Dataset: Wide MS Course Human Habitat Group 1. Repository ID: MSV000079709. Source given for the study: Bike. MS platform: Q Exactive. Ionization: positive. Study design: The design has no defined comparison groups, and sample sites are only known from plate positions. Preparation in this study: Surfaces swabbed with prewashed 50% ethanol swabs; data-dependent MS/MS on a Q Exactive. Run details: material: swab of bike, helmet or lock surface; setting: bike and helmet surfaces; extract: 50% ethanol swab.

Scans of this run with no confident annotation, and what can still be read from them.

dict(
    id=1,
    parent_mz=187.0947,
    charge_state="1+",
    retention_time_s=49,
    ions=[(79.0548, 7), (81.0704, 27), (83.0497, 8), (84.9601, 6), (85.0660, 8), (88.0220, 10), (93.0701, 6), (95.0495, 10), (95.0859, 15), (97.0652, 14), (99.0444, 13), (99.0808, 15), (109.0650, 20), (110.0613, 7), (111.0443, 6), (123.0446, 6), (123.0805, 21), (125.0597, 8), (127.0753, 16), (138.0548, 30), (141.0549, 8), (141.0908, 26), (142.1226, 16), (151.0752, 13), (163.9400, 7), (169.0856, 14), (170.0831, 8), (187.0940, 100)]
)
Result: By mass alone: 141.0908 C8H13O2+, 141.0549 C7H9O3+, 127.0753 C7H11O2+, 125.0597 C7H9O2+, 111.0443 C6H7O2+, 109.0650 C7H9O+.

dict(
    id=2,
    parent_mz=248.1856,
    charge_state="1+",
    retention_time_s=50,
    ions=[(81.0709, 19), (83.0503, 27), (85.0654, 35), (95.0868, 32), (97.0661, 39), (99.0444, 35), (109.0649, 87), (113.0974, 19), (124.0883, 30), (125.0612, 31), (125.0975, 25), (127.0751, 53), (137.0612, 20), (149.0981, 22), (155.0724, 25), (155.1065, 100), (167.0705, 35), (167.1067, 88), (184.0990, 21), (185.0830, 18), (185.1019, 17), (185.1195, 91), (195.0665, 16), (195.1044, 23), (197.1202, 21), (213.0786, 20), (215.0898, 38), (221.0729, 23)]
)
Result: Likely formula C12H22O4 ([M+NH4]+, ion C12H26NO4+).

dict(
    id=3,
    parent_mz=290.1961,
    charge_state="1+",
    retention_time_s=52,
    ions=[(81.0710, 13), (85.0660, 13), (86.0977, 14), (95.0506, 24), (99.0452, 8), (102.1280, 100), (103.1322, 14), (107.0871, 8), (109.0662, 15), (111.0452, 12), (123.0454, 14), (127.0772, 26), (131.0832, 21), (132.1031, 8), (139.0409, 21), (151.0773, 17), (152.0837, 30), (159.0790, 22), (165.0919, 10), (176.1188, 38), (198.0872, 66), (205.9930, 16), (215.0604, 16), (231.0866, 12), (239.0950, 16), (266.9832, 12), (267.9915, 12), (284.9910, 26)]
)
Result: Best ion formula, uncertain: C14H28NO5+.

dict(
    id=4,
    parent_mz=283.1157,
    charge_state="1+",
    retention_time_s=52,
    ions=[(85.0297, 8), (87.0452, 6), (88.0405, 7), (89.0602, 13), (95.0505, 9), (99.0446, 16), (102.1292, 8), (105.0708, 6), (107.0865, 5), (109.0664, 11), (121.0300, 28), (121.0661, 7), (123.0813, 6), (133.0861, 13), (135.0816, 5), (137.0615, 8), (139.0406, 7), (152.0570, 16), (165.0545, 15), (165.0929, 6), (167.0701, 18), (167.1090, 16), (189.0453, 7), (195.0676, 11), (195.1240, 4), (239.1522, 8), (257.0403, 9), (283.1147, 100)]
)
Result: By mass alone: 99.0446 C5H7O2+, 89.0602 C4H9O2+. Commonly read as 89.0602 (polyethylene glycol unit), though other structures fit.

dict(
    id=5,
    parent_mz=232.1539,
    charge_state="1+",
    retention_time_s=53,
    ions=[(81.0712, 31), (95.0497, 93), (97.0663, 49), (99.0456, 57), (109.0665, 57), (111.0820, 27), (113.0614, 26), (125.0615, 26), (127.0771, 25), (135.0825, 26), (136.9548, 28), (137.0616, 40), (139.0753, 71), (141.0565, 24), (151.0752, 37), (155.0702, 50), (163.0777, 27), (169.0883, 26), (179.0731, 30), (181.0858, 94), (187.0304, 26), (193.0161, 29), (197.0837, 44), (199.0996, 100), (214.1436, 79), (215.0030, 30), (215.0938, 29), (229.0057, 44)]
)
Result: Best ion formula, uncertain: C11H22NO4+. Some main peaks are unassigned, so the spectrum may be mixed.

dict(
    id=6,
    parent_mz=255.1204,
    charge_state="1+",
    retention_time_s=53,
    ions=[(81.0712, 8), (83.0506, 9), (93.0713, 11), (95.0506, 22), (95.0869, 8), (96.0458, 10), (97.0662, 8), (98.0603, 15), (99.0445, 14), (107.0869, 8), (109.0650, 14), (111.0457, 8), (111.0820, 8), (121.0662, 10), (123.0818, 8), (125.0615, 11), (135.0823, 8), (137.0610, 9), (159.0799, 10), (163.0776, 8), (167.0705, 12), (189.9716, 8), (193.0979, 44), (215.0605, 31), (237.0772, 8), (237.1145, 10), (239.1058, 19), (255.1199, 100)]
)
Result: Best ion formula, uncertain: C11H20NaO5+. This spectrum alone may not be enough to confirm it.

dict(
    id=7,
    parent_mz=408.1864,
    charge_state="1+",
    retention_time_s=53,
    ions=[(85.0289, 2), (149.0598, 1), (167.0701, 100, "C9H11O3+"), (168.0734, 12), (180.0866, 1), (181.0857, 3), (193.0857, 6, "C11H13O3+"), (211.0963, 16, "C11H15O4+"), (212.0995, 2), (229.1068, 10, "C11H17O5+"), (230.1103, 2)]
)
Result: [M+NH4]+ of C17H26O10; a weak lead is COc1cc(CC(O)CO)cc(OC)c1OC1OC(CO)C(O)C(O)C1O or something close to it. Confidence 0.53.
Structure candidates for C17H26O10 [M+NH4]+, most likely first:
- COc1cc(CC(O)CO)cc(OC)c1OC1OC(CO)C(O)C(O)C1O, p=0.53
- Todatriol glucoside, COc1cc(CC(O)COC2OC(CO)C(O)C(O)C2O)cc(O)c1OC, p=0.10
- COc1cc(CC(O)COC2OC(CO)C(O)C(O)C2O)cc(OC)c1O, p=0.06
- not listed, p=0.31

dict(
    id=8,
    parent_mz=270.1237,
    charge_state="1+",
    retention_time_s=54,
    ions=[(83.0505, 2), (85.0294, 2), (87.0454, 3), (93.0712, 1), (95.0507, 3), (97.0664, 2), (99.0455, 3), (106.0654, 4, "C7H8N+"), (109.0298, 1), (109.0663, 2), (111.0453, 1), (113.0610, 2), (119.0605, 41, "C7H7N2+"), (120.0653, 3), (123.0820, 2), (134.0600, 37, "C8H8NO+"), (135.0652, 3), (137.0609, 2), (141.0556, 1), (165.0926, 2), (167.0725, 3), (199.0664, 1), (201.0431, 5), (211.1473, 4), (229.0415, 2), (253.1097, 2), (253.1687, 1), (270.1234, 100, "C15H16N3O2+ (precursor)")]
)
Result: Likely formula C15H15N3O2 ([M+H]+, ion C15H16N3O2+). This scan alone may not settle the call. Confidence 0.87.

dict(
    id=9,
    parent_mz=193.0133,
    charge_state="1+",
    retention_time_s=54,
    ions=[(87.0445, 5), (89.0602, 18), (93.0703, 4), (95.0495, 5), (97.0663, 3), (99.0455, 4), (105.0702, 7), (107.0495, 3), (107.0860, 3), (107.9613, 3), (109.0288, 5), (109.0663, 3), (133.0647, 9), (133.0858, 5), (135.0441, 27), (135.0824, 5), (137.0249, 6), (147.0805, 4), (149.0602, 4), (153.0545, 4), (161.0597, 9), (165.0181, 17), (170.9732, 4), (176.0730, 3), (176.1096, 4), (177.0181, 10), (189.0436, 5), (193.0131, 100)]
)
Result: Best ion formula, uncertain: C9H5O5+. This spectrum alone may not be enough to confirm it.

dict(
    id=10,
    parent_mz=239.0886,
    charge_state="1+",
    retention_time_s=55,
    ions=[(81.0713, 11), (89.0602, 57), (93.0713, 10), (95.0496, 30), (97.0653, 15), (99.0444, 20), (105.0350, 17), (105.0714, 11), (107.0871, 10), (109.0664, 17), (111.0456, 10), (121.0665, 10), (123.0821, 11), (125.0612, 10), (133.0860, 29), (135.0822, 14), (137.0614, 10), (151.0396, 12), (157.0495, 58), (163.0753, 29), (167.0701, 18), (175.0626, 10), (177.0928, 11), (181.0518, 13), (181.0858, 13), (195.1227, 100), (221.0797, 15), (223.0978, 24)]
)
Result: By mass alone: 99.0444 C5H7O2+, 97.0653 C6H9O+, 95.0496 C6H7O+, 89.0602 C4H9O2+. Commonly read as 89.0602 (polyethylene glycol unit), though other structures fit.

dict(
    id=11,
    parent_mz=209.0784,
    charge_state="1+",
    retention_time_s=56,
    ions=[(87.0445, 4), (93.0704, 6, "C7H9+"), (95.0495, 5, "C6H7O+"), (95.0860, 3), (99.0443, 5, "C5H7O2+"), (105.0338, 5, "C7H5O+"), (105.0701, 3), (107.0860, 4, "C8H11+"), (109.0411, 3), (109.0650, 5, "C7H9O+"), (118.0464, 12), (121.0650, 7, "C8H9O+ loss of CH5NaO3"), (123.0805, 5), (135.0802, 4), (137.0603, 3), (149.0597, 26, "C9H9O2+ loss of H5NaO2"), (149.0967, 3), (151.0389, 3), (151.0754, 5, "C9H11O2+ loss of H3NaO2"), (163.0751, 3), (165.0906, 3), (167.0702, 100, "C9H11O3+ loss of H3NaO"), (177.0541, 3), (181.0857, 15), (187.0275, 3), (193.0131, 8), (193.0854, 6), (209.0783, 53, "C9H14NaO4+ (precursor)")]
)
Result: Likely formula C9H14O4 ([M+Na]+, ion C9H14NaO4+). Another ion of the same compound would help confirm this. Confidence 0.89.

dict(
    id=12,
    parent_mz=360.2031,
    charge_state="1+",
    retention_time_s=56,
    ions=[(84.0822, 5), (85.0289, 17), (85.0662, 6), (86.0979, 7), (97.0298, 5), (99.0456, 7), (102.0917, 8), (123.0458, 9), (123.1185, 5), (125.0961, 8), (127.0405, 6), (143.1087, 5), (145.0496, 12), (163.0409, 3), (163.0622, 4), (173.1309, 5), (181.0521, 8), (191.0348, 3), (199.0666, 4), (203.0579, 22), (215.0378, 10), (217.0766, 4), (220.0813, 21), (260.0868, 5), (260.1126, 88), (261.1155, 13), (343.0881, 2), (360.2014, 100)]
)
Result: By mass alone: 145.0496 C6H9O4+, 102.0917 C5H12NO+, 85.0289 C4H5O2+.

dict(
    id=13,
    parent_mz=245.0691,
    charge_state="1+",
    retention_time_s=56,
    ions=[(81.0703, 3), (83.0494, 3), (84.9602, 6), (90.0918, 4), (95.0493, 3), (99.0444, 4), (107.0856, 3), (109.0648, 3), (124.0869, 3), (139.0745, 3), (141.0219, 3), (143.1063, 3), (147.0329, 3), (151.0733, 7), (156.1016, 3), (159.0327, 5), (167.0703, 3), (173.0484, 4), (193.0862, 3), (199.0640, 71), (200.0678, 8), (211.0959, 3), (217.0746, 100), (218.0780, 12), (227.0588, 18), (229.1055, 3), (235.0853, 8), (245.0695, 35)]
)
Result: Likely metal adduct ion. Confidence 0.85.

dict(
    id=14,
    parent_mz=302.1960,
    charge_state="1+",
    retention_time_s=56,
    ions=[(81.0712, 9), (84.0821, 5), (85.0298, 5), (95.0505, 4), (99.0457, 5), (102.0917, 100, "C5H12NO+"), (102.1286, 3), (103.0961, 5), (109.0662, 4), (123.0446, 10, "C7H7O2+"), (123.1169, 27, "C9H15+"), (125.0977, 5), (137.0613, 6), (139.0405, 5), (141.0563, 6), (143.1084, 7), (147.0457, 5), (151.0391, 25, "C8H7O3+"), (159.1149, 6), (165.0565, 4), (167.0720, 4), (171.0878, 6), (199.0665, 7), (210.0681, 5), (215.0589, 3), (217.0782, 9), (245.0736, 5), (302.1960, 85, "C15H28NO5+ (precursor)")]
)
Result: Tentatively CC1(C)CC(OC(=O)CCC(=O)O)CC(C)(C)N1CCO (C15H27NO5, [M+H]+). This scan alone may not settle the call. Confidence 0.60.
Structure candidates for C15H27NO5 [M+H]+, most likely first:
- CC1(C)CC(OC(=O)CCC(=O)O)CC(C)(C)N1CCO, p=0.60
- CC1(C)CC(O)CC(C)(C)N1CCOC(=O)CCC(=O)O, p=0.04
- CCON1C(C)(C)CC(OC(=O)CCC(=O)O)CC1(C)C, p=0.03
- CC(O)N1C(C)(C)CC(OC(=O)CCC(=O)O)CC1(C)C, p=0.03
- not listed, p=0.30

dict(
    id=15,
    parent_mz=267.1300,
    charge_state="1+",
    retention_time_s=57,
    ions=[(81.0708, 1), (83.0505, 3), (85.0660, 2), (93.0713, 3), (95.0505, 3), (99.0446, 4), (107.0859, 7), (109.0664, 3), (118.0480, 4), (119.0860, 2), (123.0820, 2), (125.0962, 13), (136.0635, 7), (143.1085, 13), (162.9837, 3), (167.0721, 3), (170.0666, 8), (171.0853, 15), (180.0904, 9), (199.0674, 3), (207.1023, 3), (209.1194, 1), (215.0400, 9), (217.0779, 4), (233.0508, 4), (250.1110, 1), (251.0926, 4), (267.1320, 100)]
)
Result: Neutral losses: C5H8 to 199.0674. By mass alone: 107.0859 C8H11+.

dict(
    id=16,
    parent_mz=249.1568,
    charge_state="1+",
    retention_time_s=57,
    ions=[(81.0705, 7, "C6H9+"), (83.0505, 5), (95.0506, 4), (97.0660, 4), (99.0443, 10, "C5H7O2+"), (107.0859, 19, "C8H11+"), (109.0651, 8, "C7H9O+"), (111.0813, 2, "C7H11O+"), (123.0815, 4), (125.0610, 5), (125.0962, 24), (127.1118, 6, "C8H15O+"), (135.0813, 3), (143.1082, 5), (155.1067, 12, "C9H15O2+ loss of C3H7N2Na"), (167.1085, 3), (171.0852, 9), (179.1064, 8, "C11H15O2+ loss of CH7N2Na"), (183.0128, 6), (195.1042, 3), (197.1167, 18), (199.0667, 3), (203.0602, 4), (215.0932, 4), (215.1310, 10), (217.0777, 4), (221.0678, 6), (249.1571, 100, "C12H22N2NaO2+ (precursor)")]
)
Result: The ion is C12H22N2NaO2+. This scan alone may not settle the call. Confidence 0.92.

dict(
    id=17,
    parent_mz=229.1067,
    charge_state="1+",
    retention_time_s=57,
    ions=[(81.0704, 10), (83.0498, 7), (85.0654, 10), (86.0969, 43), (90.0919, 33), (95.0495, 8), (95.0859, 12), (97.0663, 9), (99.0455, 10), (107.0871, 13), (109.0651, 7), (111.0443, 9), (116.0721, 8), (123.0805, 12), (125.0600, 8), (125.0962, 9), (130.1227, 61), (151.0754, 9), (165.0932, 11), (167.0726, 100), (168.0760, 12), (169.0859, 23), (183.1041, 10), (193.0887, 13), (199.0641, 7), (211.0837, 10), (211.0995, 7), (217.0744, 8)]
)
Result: Neutral losses: C2H4O2 to 169.0859. By mass alone: 125.0600 C7H9O2+, 111.0443 C6H7O2+, 109.0651 C7H9O+, 95.0859 C7H11+, 95.0495 C6H7O+, 90.0919 C4H12NO+, 86.0969 C5H12N+, 85.0654 C5H9O+, 83.0498 C5H7O+, 81.0704 C6H9+. Commonly read as 86.0969 (leucine or isoleucine immonium), though other structures fit.

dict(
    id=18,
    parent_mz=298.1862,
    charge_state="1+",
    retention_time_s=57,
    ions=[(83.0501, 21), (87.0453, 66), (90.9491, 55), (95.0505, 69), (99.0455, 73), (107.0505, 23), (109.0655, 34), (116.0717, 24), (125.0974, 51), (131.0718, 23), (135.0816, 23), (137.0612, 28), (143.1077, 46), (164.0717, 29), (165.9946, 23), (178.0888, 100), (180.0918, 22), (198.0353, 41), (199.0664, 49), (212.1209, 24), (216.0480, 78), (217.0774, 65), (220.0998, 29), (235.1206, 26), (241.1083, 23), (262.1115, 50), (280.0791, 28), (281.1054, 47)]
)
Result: Best ion formula, uncertain: C12H28NO7+. This scan alone may not settle the call.

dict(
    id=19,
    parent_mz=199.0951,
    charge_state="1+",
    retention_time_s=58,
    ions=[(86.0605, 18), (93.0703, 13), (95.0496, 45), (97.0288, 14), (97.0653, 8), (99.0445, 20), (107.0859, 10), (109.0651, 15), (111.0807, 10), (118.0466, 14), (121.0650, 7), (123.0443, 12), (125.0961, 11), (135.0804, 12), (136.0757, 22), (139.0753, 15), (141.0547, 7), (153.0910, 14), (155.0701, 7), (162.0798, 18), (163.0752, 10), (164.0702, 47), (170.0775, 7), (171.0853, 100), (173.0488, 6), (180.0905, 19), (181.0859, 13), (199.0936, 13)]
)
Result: Neutral losses: H2O to 181.0859, CH2O2 to 153.0910, C2H4O2 to 139.0753. By mass alone: 155.0701 C8H11O3+, 141.0547 C7H9O3+, 136.0757 C8H10NO+, 123.0443 C7H7O2+, 121.0650 C8H9O+, 111.0807 C7H11O+, 109.0651 C7H9O+, 107.0859 C8H11+, 99.0445 C5H7O2+, 97.0653 C6H9O+, 97.0288 C5H5O2+, 95.0496 C6H7O+, 93.0703 C7H9+. Commonly read as 136.0757 (tyrosine immonium), though other structures fit.
